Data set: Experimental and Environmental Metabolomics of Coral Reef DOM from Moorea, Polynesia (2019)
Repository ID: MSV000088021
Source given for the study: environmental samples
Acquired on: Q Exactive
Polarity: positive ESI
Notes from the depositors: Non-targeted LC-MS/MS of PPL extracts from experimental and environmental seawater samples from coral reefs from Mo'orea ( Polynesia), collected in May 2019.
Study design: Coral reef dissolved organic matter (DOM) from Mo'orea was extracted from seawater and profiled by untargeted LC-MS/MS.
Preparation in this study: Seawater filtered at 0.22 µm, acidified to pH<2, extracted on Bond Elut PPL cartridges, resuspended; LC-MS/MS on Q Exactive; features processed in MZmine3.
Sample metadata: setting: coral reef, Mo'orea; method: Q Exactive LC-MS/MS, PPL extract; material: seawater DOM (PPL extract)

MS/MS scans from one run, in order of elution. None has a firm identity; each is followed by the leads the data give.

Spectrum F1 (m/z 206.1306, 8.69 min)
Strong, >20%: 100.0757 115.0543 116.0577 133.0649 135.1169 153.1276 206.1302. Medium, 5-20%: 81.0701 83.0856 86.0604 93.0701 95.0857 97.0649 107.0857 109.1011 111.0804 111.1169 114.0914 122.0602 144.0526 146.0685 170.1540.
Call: Neutral losses: HCl to 170.1540. Fragments with one fitting formula: 170.1540 C10H20NO+, 153.1276 C10H17O+, 135.1169 C10H15+, 122.0602 C7H8NO+, 115.0543 C9H7+, 114.0914 C6H12NO+, 111.1169 C8H15+, 111.0804 C7H11O+, 109.1011 C8H13+, 107.0857 C8H11+, 100.0757 C5H10NO+, 97.0649 C6H9O+, 95.0857 C7H11+, 93.0701 C7H9+, 86.0604 C4H8NO+, 83.0856 C6H11+, 81.0701 C6H9+.

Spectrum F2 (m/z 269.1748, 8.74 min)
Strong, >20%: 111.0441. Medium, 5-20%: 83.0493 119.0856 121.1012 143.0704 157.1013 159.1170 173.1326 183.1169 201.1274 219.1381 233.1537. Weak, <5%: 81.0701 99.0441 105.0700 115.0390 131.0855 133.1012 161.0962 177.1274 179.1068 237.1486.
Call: Ion C15H25O4+, likely [M+H]+ of C15H24O4; structure open.
Peak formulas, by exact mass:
233.1537 = C15H21O2+ (loss of 2 H2O)
219.1381 = C14H19O2+ (loss of CH6O2)
201.1274 = C14H17O+ (loss of CH8O3)
183.1169 = C14H15+ (loss of CH10O4)
173.1326 = C13H17+ (loss of C2H8O4)
159.1170 = C12H15+
157.1013 = C12H13+
143.0704 = C7H11O3+
133.1012 = C10H13+
121.1012 = C9H13+
119.0856 = C9H11+
115.0390 = C5H7O3+
111.0441 = C6H7O2+
83.0493 = C5H7O+

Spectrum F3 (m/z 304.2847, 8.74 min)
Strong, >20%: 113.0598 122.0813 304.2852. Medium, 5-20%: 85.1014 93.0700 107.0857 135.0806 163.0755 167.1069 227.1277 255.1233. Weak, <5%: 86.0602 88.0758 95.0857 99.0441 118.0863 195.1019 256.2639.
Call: Tentative composition C17H38NO3+.
Peak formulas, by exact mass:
304.2852 = C17H38NO3+ (precursor)
122.0813 = C4H12NO3+
113.0598 = C6H9O2+
107.0857 = C8H11+
93.0700 = C7H9+
88.0758 = C4H10NO+
85.1014 = C6H13+
Candidates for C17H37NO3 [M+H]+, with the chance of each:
0.44 N,N-bis(2-hydroxyethyl)tridecan-1-amine oxide, CCCCCCCCCCCCC[N+]([O-])(CCO)CCO
0.56 not listed

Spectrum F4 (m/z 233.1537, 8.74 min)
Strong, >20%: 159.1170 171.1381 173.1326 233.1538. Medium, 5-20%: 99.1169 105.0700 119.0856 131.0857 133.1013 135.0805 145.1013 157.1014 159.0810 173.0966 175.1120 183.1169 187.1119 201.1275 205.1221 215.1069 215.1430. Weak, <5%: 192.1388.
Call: Composition C15H21O2+; not identified further.
Peak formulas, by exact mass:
233.1538 = C15H21O2+ (precursor)
215.1430 = C15H19O+ (loss of H2O)
205.1221 = C13H17O2+ (loss of C2H4)
201.1275 = C14H17O+ (loss of CH4O)
187.1119 = C13H15O+ (loss of C2H6O)
183.1169 = C14H15+ (loss of CH6O2)
175.1120 = C12H15O+ (loss of C3H6O)
173.1326 = C13H17+ (loss of C2H4O2)
173.0966 = C12H13O+ (loss of C3H8O)
159.1170 = C12H15+ (loss of C3H6O2)
159.0810 = C11H11O+ (loss of C4H10O)
157.1014 = C12H13+ (loss of C3H8O2)
145.1013 = C11H13+ (loss of C4H8O2)
135.0805 = C9H11O+ (loss of C6H10O)
133.1013 = C10H13+
131.0857 = C10H11+
119.0856 = C9H11+
105.0700 = C8H9+
99.1169 = C7H15+

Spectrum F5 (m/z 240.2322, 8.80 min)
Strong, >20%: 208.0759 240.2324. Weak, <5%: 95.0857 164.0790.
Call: Tentative composition C15H30NO+. This scan alone may not settle the call. Some main peaks are unassigned, so the spectrum may be mixed.

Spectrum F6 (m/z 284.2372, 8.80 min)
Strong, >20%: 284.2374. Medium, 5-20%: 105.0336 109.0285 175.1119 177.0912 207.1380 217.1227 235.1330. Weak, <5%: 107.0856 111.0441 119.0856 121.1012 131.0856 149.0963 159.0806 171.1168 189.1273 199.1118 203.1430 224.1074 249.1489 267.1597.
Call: Composition C20H30N+; not identified further. This scan alone may not settle the call.

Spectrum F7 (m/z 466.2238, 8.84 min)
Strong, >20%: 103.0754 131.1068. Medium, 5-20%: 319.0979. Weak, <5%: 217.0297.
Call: Candidate ion formulas, none certain: C22H37NNaO6S+ (91% of fragment height). Fragments with one fitting formula: 131.1068 C7H15O2+, 103.0754 C5H11O2+.

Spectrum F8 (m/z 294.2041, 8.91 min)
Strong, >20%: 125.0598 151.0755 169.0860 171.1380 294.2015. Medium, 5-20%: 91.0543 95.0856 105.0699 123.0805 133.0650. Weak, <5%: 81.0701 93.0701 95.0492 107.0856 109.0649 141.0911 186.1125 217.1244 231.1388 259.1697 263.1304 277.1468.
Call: Fragments with one fitting formula: 171.1380 C10H19O2+, 95.0856 C7H11+, 91.0543 C7H7+.

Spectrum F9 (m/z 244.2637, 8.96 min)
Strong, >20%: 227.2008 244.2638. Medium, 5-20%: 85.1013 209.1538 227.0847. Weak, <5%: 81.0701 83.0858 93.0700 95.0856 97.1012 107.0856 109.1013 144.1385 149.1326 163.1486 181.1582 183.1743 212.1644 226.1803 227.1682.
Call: Tentative composition C15H34NO+. This spectrum alone may not be enough to confirm it.

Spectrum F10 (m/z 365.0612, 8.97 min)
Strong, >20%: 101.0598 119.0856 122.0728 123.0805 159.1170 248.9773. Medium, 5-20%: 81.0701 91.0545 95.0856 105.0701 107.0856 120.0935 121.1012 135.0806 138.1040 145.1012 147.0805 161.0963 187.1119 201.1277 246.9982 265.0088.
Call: Fragments with one fitting formula: 159.1170 C12H15+, 145.1012 C11H13+, 135.0806 C9H11O+, 123.0805 C8H11O+, 121.1012 C9H13+, 119.0856 C9H11+, 107.0856 C8H11+, 105.0701 C8H9+, 101.0598 C5H9O2+, 95.0856 C7H11+, 91.0545 C7H7+, 81.0701 C6H9+.

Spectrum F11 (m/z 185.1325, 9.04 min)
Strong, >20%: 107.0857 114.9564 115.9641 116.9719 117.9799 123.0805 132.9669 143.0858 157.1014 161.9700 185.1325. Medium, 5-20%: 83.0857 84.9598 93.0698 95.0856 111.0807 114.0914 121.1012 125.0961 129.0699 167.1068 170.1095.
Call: Tentative composition C14H17+. Some main peaks are unassigned, so the spectrum may be mixed.

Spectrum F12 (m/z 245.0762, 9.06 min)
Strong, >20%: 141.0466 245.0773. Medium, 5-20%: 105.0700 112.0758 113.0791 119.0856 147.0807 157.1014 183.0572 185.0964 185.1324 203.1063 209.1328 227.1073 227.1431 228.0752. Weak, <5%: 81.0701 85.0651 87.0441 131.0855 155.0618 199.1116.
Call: Fragments with one fitting formula: 157.1014 C12H13+, 131.0855 C10H11+, 119.0856 C9H11+, 112.0758 C6H10NO+, 105.0700 C8H9+, 87.0441 C4H7O2+, 85.0651 C5H9O+.

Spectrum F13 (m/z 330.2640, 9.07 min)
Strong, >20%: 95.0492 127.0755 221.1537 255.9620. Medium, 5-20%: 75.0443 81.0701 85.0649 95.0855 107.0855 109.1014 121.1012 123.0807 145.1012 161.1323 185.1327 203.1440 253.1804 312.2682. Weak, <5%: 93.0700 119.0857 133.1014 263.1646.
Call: Ion C18H36NO4+, likely [M+NH4]+ of C18H32O4; structure open.
Peak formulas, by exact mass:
253.1804 = C15H25O3+ (loss of C3H11NO)
161.1323 = C12H17+
145.1012 = C11H13+
133.1014 = C10H13+
127.0755 = C7H11O2+
123.0807 = C8H11O+
121.1012 = C9H13+
119.0857 = C9H11+
109.1014 = C8H13+
107.0855 = C8H11+
95.0855 = C7H11+
95.0492 = C6H7O+
93.0700 = C7H9+
85.0649 = C5H9O+
81.0701 = C6H9+
75.0443 = C3H7O2+

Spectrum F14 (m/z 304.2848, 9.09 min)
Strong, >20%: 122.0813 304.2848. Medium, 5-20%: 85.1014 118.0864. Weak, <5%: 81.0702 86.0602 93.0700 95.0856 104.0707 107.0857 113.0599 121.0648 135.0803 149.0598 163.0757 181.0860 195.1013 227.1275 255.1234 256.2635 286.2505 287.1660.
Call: Ion C17H38NO3+, likely [M+H]+ of C17H37NO3; structure open.
Peak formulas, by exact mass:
304.2848 = C17H38NO3+ (precursor)
256.2635 = C16H34NO+ (loss of CH4O2)
122.0813 = C4H12NO3+
118.0864 = C5H12NO2+
86.0602 = C4H8NO+
85.1014 = C6H13+
Candidates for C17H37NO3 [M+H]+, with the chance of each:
0.46 N,N-bis(2-hydroxyethyl)tridecan-1-amine oxide, CCCCCCCCCCCCC[N+]([O-])(CCO)CCO
0.54 not listed

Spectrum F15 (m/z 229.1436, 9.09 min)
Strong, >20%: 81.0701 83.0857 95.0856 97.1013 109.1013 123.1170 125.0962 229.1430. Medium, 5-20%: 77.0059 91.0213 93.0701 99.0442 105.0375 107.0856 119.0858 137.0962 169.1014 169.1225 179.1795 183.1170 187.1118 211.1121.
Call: Ion C12H21O4+, likely [M+H]+ of C12H20O4; structure open.
Peak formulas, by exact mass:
229.1430 = C12H21O4+ (precursor)
169.1225 = C10H17O2+ (loss of C2H4O2)
137.0962 = C9H13O+ (loss of C3H8O3)
125.0962 = C8H13O+
123.1170 = C9H15+
119.0858 = C9H11+
109.1013 = C8H13+
107.0856 = C8H11+
99.0442 = C5H7O2+
97.1013 = C7H13+
95.0856 = C7H11+
93.0701 = C7H9+
83.0857 = C6H11+
81.0701 = C6H9+

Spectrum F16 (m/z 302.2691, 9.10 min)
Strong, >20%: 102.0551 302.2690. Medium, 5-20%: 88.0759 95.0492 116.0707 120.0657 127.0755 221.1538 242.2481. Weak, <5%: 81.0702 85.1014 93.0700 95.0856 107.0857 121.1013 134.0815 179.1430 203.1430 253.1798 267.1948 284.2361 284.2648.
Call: Likely CCCCCCCCCCCCCNC(C(=O)O)C(C)O or a close isomer (C17H35NO3, [M+H]+).
Peak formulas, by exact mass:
302.2690 = C17H36NO3+ (precursor)
242.2481 = C15H32NO+ (loss of C2H4O2)
127.0755 = C7H11O2+
120.0657 = C4H10NO3+
116.0707 = C5H10NO2+
102.0551 = C4H8NO2+
95.0856 = C7H11+
95.0492 = C6H7O+
88.0759 = C4H10NO+
85.1014 = C6H13+
Candidates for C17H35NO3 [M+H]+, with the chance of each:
0.22 CCCCCCCCCCCCCNC(C(=O)O)C(C)O
0.78 not listed

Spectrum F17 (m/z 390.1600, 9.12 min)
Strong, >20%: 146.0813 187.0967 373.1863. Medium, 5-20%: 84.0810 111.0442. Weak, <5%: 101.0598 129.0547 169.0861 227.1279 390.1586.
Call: Candidate ion formulas, none certain: C13H28NO12+ (88% of fragment height). Fragments with one fitting formula: 146.0813 C6H12NO3+, 111.0442 C6H7O2+, 84.0810 C5H10N+.

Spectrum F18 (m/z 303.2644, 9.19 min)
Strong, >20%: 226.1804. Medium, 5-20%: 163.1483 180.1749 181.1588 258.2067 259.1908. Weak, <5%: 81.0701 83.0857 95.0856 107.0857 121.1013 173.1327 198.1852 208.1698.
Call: Tentative composition C16H35N2O3+.
Peak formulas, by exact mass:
258.2067 = C14H28NO3+ (loss of C2H7N)
226.1804 = C13H24NO2+ (loss of C3H11NO)
208.1698 = C13H22NO+ (loss of C3H13NO2)
163.1483 = C12H19+

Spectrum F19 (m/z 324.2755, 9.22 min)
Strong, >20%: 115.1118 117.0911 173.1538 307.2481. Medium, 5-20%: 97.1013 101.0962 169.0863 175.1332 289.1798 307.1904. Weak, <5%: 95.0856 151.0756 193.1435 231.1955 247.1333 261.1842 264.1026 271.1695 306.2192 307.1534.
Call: Neutral losses: NH3 to 307.2481. Fragments with one fitting formula: 117.0911 C6H13O2+, 115.1118 C7H15O+, 101.0962 C6H13O+, 97.1013 C7H13+.

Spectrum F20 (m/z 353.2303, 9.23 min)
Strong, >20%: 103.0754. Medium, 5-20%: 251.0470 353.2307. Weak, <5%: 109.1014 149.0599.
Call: Ion C18H34NaO5+, likely [M+Na]+ of C18H34O5; structure open. This scan alone may not settle the call.
Peak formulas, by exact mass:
353.2307 = C18H34NaO5+ (precursor)
103.0754 = C5H11O2+

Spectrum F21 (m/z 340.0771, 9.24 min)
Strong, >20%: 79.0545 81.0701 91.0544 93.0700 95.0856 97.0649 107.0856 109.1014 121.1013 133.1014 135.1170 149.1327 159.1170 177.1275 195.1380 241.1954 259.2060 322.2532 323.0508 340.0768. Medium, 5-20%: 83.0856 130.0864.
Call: Candidate ion formulas, none certain: C16H19ClNO3S+ (87% of fragment height). Neutral losses: NH3 to 323.0508. Fragments with one fitting formula: 135.1170 C10H15+, 133.1014 C10H13+, 130.0864 C6H12NO2+, 121.1013 C9H13+, 109.1014 C8H13+, 107.0856 C8H11+, 97.0649 C6H9O+, 95.0856 C7H11+, 93.0700 C7H9+, 91.0544 C7H7+, 83.0856 C6H11+, 81.0701 C6H9+, 79.0545 C6H7+. Possible markers: 91.0544 (benzyl or tropylium).

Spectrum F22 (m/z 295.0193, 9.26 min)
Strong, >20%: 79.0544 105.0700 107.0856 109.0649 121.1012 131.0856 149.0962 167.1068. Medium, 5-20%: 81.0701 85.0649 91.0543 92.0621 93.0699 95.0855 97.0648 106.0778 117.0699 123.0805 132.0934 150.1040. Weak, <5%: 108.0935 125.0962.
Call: Fragments with one fitting formula: 93.0699 C7H9+, 91.0543 C7H7+, 85.0649 C5H9O+, 81.0701 C6H9+, 79.0544 C6H7+. Possible markers: 91.0543 (benzyl or tropylium).
